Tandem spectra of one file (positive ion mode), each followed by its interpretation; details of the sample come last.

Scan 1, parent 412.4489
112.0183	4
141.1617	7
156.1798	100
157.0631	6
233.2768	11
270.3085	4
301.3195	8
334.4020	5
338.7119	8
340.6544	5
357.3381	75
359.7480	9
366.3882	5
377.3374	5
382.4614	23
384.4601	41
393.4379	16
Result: Tentative composition C27H58NO+. A better scan would help confirm this. Some main peaks are unassigned, so the spectrum may be mixed. Observed at 53.6 min.

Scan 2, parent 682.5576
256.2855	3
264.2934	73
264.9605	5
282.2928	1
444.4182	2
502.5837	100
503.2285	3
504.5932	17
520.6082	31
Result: Composition C40H76NO7+; not identified further. A better scan would help confirm this. Some main peaks are unassigned, so the spectrum may be mixed. Observed at 53.6 min.

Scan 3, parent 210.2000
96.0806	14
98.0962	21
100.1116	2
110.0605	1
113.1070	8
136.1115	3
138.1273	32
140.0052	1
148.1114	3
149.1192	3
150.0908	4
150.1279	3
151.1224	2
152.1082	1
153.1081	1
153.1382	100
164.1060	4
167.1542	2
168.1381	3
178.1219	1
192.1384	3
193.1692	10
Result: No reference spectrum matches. No formula scored well. Observed at 53.7 min.

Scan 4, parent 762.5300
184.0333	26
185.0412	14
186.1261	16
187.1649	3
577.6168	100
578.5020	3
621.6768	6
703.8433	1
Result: Composition C40H77NO10P+; not identified further. A better scan would help confirm this. Some main peaks are unassigned, so the spectrum may be mixed. Observed at 53.8 min.

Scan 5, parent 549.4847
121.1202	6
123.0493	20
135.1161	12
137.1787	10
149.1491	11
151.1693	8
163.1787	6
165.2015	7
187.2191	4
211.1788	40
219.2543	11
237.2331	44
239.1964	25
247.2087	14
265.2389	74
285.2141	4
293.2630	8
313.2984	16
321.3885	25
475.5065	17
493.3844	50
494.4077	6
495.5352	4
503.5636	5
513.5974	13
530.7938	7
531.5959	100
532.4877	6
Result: Composition C35H65O4+; not identified further. A better scan would help confirm this. Some main peaks are unassigned, so the spectrum may be mixed. Observed at 53.8 min.

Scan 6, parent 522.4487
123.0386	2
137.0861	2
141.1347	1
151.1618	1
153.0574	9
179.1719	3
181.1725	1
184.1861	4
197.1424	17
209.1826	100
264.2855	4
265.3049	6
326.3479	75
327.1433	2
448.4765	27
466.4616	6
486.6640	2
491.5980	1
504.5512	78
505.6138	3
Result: Composition C32H60NO4+; not identified further. A better scan would help confirm this. Some main peaks are unassigned, so the spectrum may be mixed. Observed at 53.8 min.

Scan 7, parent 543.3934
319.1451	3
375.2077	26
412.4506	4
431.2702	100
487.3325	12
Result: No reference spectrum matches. Tentative formulas, best first: C34H56O3P+ (91% of fragment height); C36H51N2O2+ (91% of fragment height). Top candidate: [M+H]+ of C34H55O3P. If C34H56O3P+: assigned ions: 487.3325 C30H48O3P+, 431.2702 C26H40O3P+, 375.2077 C22H32O3P+. Precursor loses C4H8 to 487.3325. Observed at 53.8 min.

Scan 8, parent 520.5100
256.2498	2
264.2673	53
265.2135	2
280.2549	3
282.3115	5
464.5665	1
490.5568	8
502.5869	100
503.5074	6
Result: Composition C34H66NO2+; not identified further. A better scan would help confirm this. Some main peaks are unassigned, so the spectrum may be mixed. Observed at 53.8 min.

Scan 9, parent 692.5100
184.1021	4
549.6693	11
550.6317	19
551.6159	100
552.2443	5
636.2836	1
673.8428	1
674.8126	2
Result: Likely inorganic or metal-containing ion. (p = 0.65). Observed at 53.9 min.

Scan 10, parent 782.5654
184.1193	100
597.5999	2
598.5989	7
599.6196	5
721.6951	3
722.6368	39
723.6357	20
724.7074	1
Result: Tentative composition C44H81NO8P+. A better scan would help confirm this. Some main peaks are unassigned, so the spectrum may be mixed. Observed at 54.0 min.

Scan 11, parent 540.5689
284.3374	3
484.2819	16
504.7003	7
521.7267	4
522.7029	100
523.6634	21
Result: Tentative composition C35H74NO2+. Observed at 54.2 min.

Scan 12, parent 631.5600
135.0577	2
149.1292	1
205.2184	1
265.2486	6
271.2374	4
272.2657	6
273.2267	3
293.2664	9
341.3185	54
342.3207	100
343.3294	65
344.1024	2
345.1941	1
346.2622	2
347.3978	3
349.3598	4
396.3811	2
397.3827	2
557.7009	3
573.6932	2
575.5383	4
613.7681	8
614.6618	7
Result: Tentative composition C41H75O4+. A better scan would help confirm this. Some main peaks are unassigned, so the spectrum may be mixed. Observed at 54.2 min.

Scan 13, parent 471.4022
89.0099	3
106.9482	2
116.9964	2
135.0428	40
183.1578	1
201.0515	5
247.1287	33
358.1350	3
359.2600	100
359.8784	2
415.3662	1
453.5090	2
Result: Composition C28H55O5+; not identified further. This ion alone may not settle the call. Some main peaks are unassigned, so the spectrum may be mixed. Observed at 54.3 min.

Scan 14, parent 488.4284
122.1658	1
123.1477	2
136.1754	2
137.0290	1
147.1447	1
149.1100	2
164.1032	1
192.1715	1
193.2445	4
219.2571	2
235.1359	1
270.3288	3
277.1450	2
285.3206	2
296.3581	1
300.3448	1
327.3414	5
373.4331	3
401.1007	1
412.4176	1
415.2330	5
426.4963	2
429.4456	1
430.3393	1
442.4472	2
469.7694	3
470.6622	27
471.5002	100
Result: Tentative composition C28H58NO5+. This ion alone may not settle the call. Some main peaks are unassigned, so the spectrum may be mixed. Observed at 54.3 min.

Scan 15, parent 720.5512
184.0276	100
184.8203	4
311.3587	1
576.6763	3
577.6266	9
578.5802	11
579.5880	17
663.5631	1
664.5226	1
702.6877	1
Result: Tentative composition C39H79NO8P+. A better scan would help confirm this. (p = 0.77). Observed at 54.6 min.
Peak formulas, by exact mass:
- 184.0276 C8H9O3P+•
Chance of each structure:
- CCCCCCCCCCCCCCCCCCCCCCCCC(=O)OCC(O)COP(=O)(O)OCCNC(=O)CCCCCCCC as [M+H]+ 14%
- 1-palmitoyl-2-oleoyl-glycero-3-phosphoethanol, CCCCCCCCC=CCCCCCCCC(=O)OC(COC(=O)CCCCCCCCCCCCCCC)COP(=O)(O)OCC as [M+NH4]+ 3%
- other 83%

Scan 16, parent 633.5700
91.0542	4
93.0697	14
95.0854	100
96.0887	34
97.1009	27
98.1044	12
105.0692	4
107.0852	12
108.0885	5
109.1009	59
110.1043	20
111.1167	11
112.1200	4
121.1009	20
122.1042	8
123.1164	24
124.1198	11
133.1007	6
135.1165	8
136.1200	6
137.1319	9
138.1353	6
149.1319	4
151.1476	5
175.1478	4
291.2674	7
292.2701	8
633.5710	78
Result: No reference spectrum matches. No formula scored well. Small ions: 151.1476 C11H19+, 137.1319 C10H17+, 135.1165 C10H15+, 133.1007 C10H13+, 123.1164 C9H15+, 121.1009 C9H13+, 111.1167 C8H15+, 109.1009 C8H13+, 107.0852 C8H11+, 97.1009 C7H13+, 95.0854 C7H11+, 93.0697 C7H9+. Observed at 54.7 min.

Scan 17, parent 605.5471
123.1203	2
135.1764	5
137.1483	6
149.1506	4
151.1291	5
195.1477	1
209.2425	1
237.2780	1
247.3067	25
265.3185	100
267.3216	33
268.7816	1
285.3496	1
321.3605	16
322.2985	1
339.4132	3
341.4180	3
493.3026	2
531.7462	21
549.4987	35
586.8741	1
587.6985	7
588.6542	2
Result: Composition C39H73O4+; not identified further. A better scan would help confirm this. Observed at 54.8 min.

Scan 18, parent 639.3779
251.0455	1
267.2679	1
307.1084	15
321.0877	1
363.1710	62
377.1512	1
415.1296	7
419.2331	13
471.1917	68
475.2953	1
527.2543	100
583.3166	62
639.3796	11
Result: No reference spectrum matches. Tentative formulas, best first: C38H56O6P+ (100% of fragment height). Precursor loses C4H8 to 583.3166. Observed at 54.9 min.

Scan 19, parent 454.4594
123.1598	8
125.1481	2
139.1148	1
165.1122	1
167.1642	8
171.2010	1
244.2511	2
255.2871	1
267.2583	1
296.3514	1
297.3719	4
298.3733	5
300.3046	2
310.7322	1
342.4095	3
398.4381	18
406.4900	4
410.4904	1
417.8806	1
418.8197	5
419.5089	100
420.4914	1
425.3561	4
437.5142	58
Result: Composition C29H60NO2+; not identified further. A better scan would help confirm this. Some main peaks are unassigned, so the spectrum may be mixed. Observed at 54.9 min.

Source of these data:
Sample origin: Homo sapiens
MS platform: LTQ Orbitrap Velos
Material: primary human airway epithelial cells
Method: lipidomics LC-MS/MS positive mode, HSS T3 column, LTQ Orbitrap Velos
Treatment: mock infection
Time: 0 h
Study: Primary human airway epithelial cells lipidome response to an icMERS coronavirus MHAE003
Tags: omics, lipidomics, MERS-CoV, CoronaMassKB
